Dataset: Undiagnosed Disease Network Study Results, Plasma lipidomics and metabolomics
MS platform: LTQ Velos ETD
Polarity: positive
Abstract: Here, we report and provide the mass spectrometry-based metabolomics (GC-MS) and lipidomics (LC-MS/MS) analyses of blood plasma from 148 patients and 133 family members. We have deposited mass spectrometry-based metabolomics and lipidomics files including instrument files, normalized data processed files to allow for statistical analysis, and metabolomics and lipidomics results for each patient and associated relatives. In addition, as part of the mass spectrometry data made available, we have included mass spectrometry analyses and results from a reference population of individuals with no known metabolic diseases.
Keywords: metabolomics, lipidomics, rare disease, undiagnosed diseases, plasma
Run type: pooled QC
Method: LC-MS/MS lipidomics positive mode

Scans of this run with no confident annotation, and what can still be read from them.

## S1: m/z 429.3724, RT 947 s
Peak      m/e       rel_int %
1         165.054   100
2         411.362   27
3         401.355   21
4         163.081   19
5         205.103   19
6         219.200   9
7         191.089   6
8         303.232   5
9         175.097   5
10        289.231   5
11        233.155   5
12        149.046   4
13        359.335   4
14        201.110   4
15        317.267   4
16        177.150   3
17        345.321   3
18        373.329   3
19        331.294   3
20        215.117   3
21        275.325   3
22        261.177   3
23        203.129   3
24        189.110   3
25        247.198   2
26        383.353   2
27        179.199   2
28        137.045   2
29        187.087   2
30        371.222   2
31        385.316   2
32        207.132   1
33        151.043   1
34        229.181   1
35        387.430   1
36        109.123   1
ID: Mass differences fit H2O to 411.362. Fragment formulas: 411.362 C29H47O+, 303.232 C20H31O2+. Best ion formula, uncertain: C29H49O2+. Some main peaks are unassigned, so the spectrum may be mixed.

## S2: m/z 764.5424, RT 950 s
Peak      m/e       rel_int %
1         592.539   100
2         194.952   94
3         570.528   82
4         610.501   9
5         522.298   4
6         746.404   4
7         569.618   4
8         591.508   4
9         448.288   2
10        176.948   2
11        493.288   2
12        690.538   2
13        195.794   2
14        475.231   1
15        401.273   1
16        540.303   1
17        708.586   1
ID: Best ion formula, uncertain: C40H79NO10P+.

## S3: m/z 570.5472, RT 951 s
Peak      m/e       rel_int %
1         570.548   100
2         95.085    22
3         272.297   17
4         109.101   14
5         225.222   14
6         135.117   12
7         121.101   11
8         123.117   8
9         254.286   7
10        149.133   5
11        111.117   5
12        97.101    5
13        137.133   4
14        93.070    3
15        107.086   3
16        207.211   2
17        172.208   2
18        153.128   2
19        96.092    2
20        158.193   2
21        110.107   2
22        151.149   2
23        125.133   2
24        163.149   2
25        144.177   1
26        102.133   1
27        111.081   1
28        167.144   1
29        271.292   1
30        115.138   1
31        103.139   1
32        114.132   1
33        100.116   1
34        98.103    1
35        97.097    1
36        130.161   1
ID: By mass alone: 135.117 C10H15+, 109.101 C8H13+, 95.085 C7H11+. Formula: undetermined. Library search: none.

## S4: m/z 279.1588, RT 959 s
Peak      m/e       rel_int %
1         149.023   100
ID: C16H23O4+; most likely C16H22O4 as [M+H]+. No structure assigned. Class: Benzene and substituted derivatives. A better scan would help confirm this.
Structure candidates for C16H22O4 [M+H]+, most likely first: Dibutyl phthalate, CCCCOC(=O)c1ccccc1C(=O)OCCCC, p=27% | Octyl hydrogen phthalate, CCCCCCCCOC(=O)c1ccccc1C(=O)O, p=6% | Diisobutyl phthalate, CC(C)COC(=O)c1ccccc1C(=O)OCC(C)C, p=6% | something else, p=61%

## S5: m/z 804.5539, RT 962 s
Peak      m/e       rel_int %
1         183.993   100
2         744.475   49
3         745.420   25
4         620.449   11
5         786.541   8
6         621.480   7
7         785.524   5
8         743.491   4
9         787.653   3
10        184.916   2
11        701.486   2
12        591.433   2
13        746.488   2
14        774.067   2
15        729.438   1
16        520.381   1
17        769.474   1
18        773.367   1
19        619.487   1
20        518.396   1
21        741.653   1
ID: Best ion formula, uncertain: C46H79NO8P+. A better scan would help confirm this.

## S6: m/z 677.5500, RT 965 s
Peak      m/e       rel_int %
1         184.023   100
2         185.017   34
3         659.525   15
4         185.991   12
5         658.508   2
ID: Reads as inorganic or metal-containing ion. A better scan would help confirm this.

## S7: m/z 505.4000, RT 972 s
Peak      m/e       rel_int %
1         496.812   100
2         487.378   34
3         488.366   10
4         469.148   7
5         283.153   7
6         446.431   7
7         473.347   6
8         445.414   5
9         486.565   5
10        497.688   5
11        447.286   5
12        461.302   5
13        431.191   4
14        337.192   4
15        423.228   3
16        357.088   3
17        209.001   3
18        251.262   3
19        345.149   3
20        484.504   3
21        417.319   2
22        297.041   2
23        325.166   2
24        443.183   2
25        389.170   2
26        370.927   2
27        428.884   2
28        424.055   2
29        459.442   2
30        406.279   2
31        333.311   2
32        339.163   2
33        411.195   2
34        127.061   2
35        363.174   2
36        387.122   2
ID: Best ion formula, uncertain: C30H53N2O4+. A better scan would help confirm this. Some main peaks are unassigned, so the spectrum may be mixed.

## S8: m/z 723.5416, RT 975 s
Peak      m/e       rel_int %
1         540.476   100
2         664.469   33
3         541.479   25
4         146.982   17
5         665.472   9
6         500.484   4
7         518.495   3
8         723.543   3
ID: Mass differences fit C3H9N to 664.469. Tentatively the lipid SM 34:2;O2 (C39H77N2O6P, [M+Na]+).

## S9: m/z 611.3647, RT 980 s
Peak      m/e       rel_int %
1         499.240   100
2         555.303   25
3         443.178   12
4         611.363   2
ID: Mass differences fit C4H8 to 555.303. Best ion formula, uncertain: C40H52O3P+. Class: Benzene and substituted derivatives.
Structure candidates for C40H51O3P [M+H]+, most likely first: CC(C)(C)c1ccc(OP(Oc2ccc(-c3ccccc3)cc2)Oc2ccc(C(C)(C)C)cc2C(C)(C)C)c(C(C)(C)C)c1 (in silico), p=10% | something else, p=90%

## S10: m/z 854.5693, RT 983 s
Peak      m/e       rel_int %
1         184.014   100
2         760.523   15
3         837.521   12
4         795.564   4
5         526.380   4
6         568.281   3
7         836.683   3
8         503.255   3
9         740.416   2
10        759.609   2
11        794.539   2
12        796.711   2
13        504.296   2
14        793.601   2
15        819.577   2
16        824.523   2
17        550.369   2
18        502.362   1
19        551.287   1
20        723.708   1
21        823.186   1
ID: Best ion formula, uncertain: C50H81NO8P+. A better scan would help confirm this.

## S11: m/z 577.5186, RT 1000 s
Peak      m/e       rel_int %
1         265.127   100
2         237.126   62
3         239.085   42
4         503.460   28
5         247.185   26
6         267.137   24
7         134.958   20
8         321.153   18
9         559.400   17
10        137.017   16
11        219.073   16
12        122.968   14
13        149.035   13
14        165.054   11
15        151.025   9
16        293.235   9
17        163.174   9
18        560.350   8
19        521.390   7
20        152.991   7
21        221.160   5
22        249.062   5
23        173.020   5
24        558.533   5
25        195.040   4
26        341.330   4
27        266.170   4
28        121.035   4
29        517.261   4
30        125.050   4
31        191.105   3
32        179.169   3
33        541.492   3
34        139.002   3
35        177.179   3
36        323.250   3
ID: The ion is C37H69O4+. A better scan would help confirm this.

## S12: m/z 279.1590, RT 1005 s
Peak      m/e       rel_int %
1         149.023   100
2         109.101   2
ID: C16H23O4+; most likely C16H22O4 as [M+H]+. No structure assigned. Class: Benzene and substituted derivatives.
Structure candidates for C16H22O4 [M+H]+, most likely first: Diisobutyl phthalate, CC(C)COC(=O)c1ccccc1C(=O)OCC(C)C, p=27% | Dibutyl phthalate, CCCCOC(=O)c1ccccc1C(=O)OCCCC, p=6% | Octyl hydrogen phthalate, CCCCCCCCOC(=O)c1ccccc1C(=O)O, p=5% | something else, p=62%

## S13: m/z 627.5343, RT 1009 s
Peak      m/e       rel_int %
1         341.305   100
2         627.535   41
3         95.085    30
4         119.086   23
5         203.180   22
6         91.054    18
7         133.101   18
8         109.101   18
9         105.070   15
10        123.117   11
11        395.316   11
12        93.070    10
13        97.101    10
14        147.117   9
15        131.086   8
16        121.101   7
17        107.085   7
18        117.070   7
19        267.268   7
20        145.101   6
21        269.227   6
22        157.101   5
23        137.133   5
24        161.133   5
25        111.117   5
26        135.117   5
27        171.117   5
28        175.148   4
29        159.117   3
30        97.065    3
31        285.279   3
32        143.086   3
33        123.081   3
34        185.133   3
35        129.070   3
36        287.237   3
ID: Assigned ions: 341.305 C21H41O3+, 203.180 C15H23+, 119.086 C9H11+, 95.085 C7H11+. Best ion formula, uncertain: C41H71O4+.

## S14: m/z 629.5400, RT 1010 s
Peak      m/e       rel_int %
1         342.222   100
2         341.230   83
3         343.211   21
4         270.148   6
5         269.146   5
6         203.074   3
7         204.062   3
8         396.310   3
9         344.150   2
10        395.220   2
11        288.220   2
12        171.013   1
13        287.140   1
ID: Best ion formula, uncertain: C41H71O4+. The selected precursor is its M+2 isotope peak.

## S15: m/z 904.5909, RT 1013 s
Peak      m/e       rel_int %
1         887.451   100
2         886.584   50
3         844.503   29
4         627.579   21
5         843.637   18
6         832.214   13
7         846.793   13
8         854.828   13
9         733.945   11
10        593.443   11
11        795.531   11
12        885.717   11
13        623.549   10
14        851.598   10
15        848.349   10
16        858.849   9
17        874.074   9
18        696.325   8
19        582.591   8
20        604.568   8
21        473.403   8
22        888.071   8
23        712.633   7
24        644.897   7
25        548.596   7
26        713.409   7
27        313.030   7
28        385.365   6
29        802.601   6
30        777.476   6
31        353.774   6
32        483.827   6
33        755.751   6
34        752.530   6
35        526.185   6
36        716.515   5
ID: Best ion formula, uncertain: C47H87NO13P+. Some main peaks are unassigned, so the spectrum may be mixed.

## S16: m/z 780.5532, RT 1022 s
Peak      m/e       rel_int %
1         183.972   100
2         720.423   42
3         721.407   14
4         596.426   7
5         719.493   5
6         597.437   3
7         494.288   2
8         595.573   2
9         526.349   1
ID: Best ion formula, uncertain: C44H79NO8P+. A better scan would help confirm this. Some main peaks are unassigned, so the spectrum may be mixed.
